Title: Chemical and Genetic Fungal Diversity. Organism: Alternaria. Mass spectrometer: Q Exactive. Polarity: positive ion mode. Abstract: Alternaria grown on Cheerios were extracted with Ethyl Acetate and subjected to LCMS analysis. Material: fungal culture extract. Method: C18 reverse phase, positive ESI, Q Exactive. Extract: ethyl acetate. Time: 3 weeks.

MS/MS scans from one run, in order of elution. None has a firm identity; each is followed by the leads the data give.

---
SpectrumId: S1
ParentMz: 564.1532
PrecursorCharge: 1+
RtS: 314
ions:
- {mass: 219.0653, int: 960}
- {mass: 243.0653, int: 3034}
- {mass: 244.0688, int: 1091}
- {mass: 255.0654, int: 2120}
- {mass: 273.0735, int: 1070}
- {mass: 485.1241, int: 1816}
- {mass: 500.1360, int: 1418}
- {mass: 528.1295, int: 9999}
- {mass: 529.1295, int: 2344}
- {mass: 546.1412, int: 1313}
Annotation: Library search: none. No confident formula. Neutral losses: CH2O2 + H2O to 500.1360.

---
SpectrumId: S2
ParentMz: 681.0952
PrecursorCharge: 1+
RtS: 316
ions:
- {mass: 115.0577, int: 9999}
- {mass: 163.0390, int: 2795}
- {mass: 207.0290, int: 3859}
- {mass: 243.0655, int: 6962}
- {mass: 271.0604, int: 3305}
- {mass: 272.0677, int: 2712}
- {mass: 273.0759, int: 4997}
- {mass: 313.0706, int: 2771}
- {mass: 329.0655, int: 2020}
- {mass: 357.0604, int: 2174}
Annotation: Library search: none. No confident formula.

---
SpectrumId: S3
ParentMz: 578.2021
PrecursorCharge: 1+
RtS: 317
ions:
- {mass: 123.0441, int: 1387, assignment: "C7H7O2+"}
- {mass: 193.0497, int: 1160, assignment: "C10H9O4+"}
- {mass: 308.0918, int: 1384, assignment: "C18H14NO4+"}
- {mass: 324.1594, int: 2384, assignment: "C20H22NO3+"}
- {mass: 350.1387, int: 9999, assignment: "C21H20NO4+"}
- {mass: 351.1424, int: 1015}
- {mass: 368.1492, int: 6757, assignment: "C21H22NO5+"}
- {mass: 499.1027, int: 1119}
- {mass: 517.1133, int: 1449}
- {mass: 543.0923, int: 1899}
Annotation: Ion formula probably C31H32NO10+. This scan alone may not settle the call. Estimated probability 0.88.

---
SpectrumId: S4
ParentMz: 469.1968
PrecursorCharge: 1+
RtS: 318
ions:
- {mass: 154.0863, int: 1743, assignment: "C8H12NO2+"}
- {mass: 156.1020, int: 3034, assignment: "C8H14NO2+"}
- {mass: 272.0919, int: 1393, assignment: "C15H14NO4+"}
- {mass: 296.0918, int: 9999, assignment: "C17H14NO4+"}
- {mass: 297.0973, int: 1014}
- {mass: 406.1653, int: 920, assignment: "C24H24NO5+ loss of CH5NO2"}
- {mass: 422.1598, int: 2060, assignment: "C24H24NO6+ loss of CH5NO"}
- {mass: 423.1627, int: 1181}
- {mass: 451.1890, int: 3947}
- {mass: 469.1958, int: 3418, assignment: "precursor"}
Annotation: Ion C25H29N2O7+, likely [M+H]+ of C25H28N2O7; structure open. Estimated probability 0.85.

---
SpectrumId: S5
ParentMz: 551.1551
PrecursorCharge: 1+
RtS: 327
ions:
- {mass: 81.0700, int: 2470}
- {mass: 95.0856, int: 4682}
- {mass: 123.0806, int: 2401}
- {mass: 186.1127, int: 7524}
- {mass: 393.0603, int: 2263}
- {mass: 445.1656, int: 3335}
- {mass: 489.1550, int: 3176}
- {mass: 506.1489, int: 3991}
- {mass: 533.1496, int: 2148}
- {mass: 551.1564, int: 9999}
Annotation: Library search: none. No confident formula. By mass alone: 123.0806 C8H11O+, 95.0856 C7H11+, 81.0700 C6H9+.

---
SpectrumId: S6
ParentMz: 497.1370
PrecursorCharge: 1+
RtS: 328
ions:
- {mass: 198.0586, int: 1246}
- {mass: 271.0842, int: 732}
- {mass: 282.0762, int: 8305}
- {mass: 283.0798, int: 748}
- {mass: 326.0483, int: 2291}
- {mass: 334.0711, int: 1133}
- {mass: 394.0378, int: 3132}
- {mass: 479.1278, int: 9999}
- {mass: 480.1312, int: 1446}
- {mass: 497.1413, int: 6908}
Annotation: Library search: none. Tentative formulas, best first: C25H25N2O7S+ 0.18. Neutral losses: H2O to 479.1278.

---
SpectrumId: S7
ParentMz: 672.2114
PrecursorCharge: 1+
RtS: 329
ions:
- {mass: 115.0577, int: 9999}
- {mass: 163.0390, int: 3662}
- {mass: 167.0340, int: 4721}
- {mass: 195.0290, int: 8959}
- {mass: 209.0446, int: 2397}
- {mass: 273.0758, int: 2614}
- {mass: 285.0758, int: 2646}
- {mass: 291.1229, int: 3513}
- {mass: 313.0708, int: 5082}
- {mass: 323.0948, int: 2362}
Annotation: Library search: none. No confident formula.

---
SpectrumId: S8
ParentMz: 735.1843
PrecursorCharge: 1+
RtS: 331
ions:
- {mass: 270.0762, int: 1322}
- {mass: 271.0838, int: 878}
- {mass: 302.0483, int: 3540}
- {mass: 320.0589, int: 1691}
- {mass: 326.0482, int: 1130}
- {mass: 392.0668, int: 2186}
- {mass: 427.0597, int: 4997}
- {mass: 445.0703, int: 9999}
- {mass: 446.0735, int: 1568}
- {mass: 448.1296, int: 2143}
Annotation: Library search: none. No confident formula.

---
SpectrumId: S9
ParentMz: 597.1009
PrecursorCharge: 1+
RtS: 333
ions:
- {mass: 81.0700, int: 1073, assignment: "C6H9+"}
- {mass: 95.0857, int: 1224, assignment: "C7H11+"}
- {mass: 123.0806, int: 1271, assignment: "C8H11O+"}
- {mass: 167.0340, int: 2147, assignment: "C8H7O4+"}
- {mass: 195.0291, int: 1485, assignment: "C9H7O5+"}
- {mass: 291.1229, int: 1063}
- {mass: 307.0276, int: 5205}
- {mass: 389.0765, int: 1076}
- {mass: 553.1115, int: 4851, assignment: "C29H22NaO10+ loss of CO2"}
- {mass: 597.1011, int: 9999, assignment: "precursor"}
Annotation: Composition C30H22NaO12+; not identified further. Estimated probability 0.91.

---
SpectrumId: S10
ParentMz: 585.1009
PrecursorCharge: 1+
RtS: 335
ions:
- {mass: 203.0340, int: 4736, assignment: "C11H7O4+"}
- {mass: 245.0446, int: 9999, assignment: "C13H9O5+"}
- {mass: 321.0392, int: 875}
- {mass: 340.0574, int: 1156, assignment: "C18H12O7+•"}
- {mass: 367.0448, int: 3134, assignment: "C19H11O8+"}
- {mass: 497.0853, int: 896}
- {mass: 539.0965, int: 1199, assignment: "C28H20NaO10+ loss of CH2O2"}
- {mass: 557.1066, int: 885, assignment: "C28H22NaO11+ loss of CO"}
- {mass: 567.0904, int: 2156, assignment: "C29H20NaO11+ loss of H2O"}
- {mass: 585.0994, int: 6742, assignment: "precursor"}
Annotation: Ion C29H22NaO12+, likely [M+Na]+ of C29H22O12; structure open. This scan alone may not settle the call. Estimated probability 0.73.

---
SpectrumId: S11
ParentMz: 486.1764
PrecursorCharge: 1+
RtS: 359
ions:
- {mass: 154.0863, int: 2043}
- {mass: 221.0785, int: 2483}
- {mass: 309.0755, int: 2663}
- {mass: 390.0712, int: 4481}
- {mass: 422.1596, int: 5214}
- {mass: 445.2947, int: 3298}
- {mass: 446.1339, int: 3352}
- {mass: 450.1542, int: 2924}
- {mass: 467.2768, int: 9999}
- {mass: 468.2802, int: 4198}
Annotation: Composition C25H28NO9+; not identified further. This scan alone may not settle the call.

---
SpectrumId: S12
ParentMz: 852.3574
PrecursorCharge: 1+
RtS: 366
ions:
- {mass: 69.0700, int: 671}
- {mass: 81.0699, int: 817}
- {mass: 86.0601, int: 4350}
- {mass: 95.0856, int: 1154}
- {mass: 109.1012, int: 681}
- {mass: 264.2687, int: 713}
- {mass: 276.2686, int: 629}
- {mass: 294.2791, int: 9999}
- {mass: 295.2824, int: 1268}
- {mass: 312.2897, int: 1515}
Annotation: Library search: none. No confident formula. By mass alone: 109.1012 C8H13+, 95.0856 C7H11+, 86.0601 C4H8NO+, 81.0699 C6H9+, 69.0700 C5H9+.

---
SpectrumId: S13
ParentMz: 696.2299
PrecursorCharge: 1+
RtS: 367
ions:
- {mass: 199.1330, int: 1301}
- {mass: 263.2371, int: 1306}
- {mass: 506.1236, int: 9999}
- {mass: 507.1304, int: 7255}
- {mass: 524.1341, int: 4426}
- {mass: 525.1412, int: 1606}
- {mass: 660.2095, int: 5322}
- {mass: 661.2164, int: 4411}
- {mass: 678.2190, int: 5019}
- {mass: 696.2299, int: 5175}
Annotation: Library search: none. No confident formula. Neutral losses: H2O to 678.2190, 2 H2O to 660.2095.

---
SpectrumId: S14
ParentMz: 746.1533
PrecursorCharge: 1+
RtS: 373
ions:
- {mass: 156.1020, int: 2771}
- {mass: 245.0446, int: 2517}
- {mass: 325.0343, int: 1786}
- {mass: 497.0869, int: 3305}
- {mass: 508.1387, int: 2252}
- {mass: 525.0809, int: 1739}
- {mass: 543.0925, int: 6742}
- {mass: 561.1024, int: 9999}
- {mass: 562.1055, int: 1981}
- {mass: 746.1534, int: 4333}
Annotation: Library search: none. No confident formula. By mass alone: 156.1020 C8H14NO2+.

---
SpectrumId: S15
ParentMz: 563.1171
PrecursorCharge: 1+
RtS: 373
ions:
- {mass: 191.0704, int: 8961, assignment: "C11H11O3+"}
- {mass: 217.0497, int: 5196, assignment: "C12H9O4+"}
- {mass: 219.0654, int: 3624, assignment: "C12H11O4+"}
- {mass: 243.0654, int: 9178, assignment: "C14H11O4+"}
- {mass: 257.0446, int: 9389, assignment: "C14H9O5+"}
- {mass: 273.0751, int: 7338, assignment: "C15H13O5+"}
- {mass: 275.0556, int: 5821, assignment: "C14H11O6+"}
- {mass: 473.1233, int: 3858, assignment: "C27H21O8+ loss of C2H2O4"}
- {mass: 544.1519, int: 9999}
- {mass: 545.1093, int: 3563, assignment: "C29H21O11+ loss of H2O"}
Annotation: Ion C29H23O12+, likely [M+H]+ of C29H22O12; structure open. Estimated probability 0.95.

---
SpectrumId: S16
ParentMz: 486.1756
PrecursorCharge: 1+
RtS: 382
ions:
- {mass: 154.0863, int: 4851, assignment: "C8H12NO2+"}
- {mass: 217.1589, int: 3579, assignment: "C15H21O+"}
- {mass: 309.0761, int: 5112, assignment: "C18H13O5+"}
- {mass: 311.2007, int: 8793}
- {mass: 390.0714, int: 6450}
- {mass: 407.2582, int: 8383}
- {mass: 408.2615, int: 3418}
- {mass: 422.1599, int: 9999, assignment: "C24H24NO6+ loss of CH2O2 + H2O"}
- {mass: 446.1340, int: 5346}
- {mass: 450.1549, int: 7450, assignment: "C25H24NO7+ loss of 2 H2O"}
Annotation: Ion C25H28NO9+, likely [M+H]+ of C25H27NO9; structure open. This scan alone may not settle the call. Estimated probability 0.70.

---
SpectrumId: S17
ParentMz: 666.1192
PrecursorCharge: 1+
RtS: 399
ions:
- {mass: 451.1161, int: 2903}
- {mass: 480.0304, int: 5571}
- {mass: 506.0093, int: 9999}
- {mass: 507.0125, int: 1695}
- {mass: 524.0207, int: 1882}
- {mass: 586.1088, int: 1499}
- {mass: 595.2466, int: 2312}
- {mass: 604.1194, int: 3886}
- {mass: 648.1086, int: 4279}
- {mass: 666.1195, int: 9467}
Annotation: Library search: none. No confident formula. Neutral losses: H2O to 648.1086.

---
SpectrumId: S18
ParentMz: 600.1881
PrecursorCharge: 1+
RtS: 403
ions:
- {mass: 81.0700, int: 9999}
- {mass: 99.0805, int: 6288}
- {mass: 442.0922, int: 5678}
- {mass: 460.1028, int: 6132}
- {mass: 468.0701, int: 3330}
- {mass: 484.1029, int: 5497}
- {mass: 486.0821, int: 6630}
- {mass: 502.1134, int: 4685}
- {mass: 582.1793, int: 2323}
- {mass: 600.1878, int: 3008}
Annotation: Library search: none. Tentative formulas, best first: C33H30NO10+ 0.57. Assuming C33H30NO10+: fragment formulas: 502.1134 C27H20NO9+, 486.0821 C26H16NO9+, 484.1029 C27H18NO8+, 468.0701 C26H14NO8+, 460.1028 C25H18NO8+, 442.0922 C25H16NO7+, 99.0805 C6H11O+, 81.0700 C6H9+. Neutral losses: H2O to 582.1793.

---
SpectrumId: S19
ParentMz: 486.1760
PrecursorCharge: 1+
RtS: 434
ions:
- {mass: 148.9976, int: 2964}
- {mass: 154.0862, int: 4240, assignment: "C8H12NO2+"}
- {mass: 198.1125, int: 2795, assignment: "C10H16NO3+"}
- {mass: 257.0809, int: 2702, assignment: "C15H13O4+"}
- {mass: 269.0811, int: 2329, assignment: "C16H13O4+"}
- {mass: 309.0758, int: 4514, assignment: "C18H13O5+"}
- {mass: 390.0717, int: 4209}
- {mass: 422.1598, int: 9999, assignment: "C24H24NO6+ loss of CH2O2 + H2O"}
- {mass: 446.1330, int: 3171}
- {mass: 450.1544, int: 6689, assignment: "C25H24NO7+ loss of 2 H2O"}
Annotation: Ion C25H28NO9+, likely [M+H]+ of C25H27NO9; structure open. Estimated probability 0.84.

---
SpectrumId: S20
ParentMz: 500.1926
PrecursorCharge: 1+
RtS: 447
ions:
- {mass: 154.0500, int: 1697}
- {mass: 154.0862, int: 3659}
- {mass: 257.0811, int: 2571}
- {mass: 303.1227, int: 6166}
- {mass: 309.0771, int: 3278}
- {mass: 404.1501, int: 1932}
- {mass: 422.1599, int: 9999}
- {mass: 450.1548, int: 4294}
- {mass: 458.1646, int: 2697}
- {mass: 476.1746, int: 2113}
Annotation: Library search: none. Tentative formulas, best first: C26H30NO9+ 0.51. Assuming C26H30NO9+: fragment formulas: 450.1548 C25H24NO7+, 422.1599 C24H24NO6+, 404.1501 C24H22NO5+, 309.0771 C18H13O5+, 303.1227 C17H19O5+, 257.0811 C15H13O4+, 154.0862 C8H12NO2+, 154.0500 C7H8NO3+.
